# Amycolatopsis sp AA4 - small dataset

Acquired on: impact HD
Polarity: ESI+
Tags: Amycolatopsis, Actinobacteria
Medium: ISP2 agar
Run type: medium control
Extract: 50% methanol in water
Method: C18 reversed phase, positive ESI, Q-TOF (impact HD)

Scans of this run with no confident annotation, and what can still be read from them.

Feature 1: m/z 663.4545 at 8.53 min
365.0963|40
439.1967|29
440.2080|10
495.2635|100 "C30H40O4P+"
496.2655|24
527.1575|32
551.3280|72 "C34H48O4P+"
552.3307|24
607.3925|36 "C38H56O4P+"
608.3925|16
Identity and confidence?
Tentatively Tris(2,4-di-tert-butylphenyl)phosphate, CC(C)(C)c1ccc(OP(=O)(Oc2ccc(C(C)(C)C)cc2C(C)(C)C)Oc2ccc(C(C)(C)C)cc2C(C)(C)C)c(C(C)(C)C)c1 (C42H63O4P, [M+H]+). Class: Organic phosphoric acids and derivatives. (p = 0.60).
Possible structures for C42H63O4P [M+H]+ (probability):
0.60 Tris(2,4-di-tert-butylphenyl)phosphate, CC(C)(C)c1ccc(OP(=O)(Oc2ccc(C(C)(C)C)cc2C(C)(C)C)Oc2ccc(C(C)(C)C)cc2C(C)(C)C)c(C(C)(C)C)c1
0.40 none of these

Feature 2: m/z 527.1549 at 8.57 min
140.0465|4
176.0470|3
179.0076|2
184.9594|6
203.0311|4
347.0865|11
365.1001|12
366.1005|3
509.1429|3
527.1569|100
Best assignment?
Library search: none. No confident formula. Neutral losses: H2O to 509.1429, C6H10O5 to 365.1001.

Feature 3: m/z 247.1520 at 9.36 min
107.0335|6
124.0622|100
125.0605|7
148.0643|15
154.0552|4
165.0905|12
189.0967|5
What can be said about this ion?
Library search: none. No confident formula. Small ions: 107.0335 C3H7O4+.
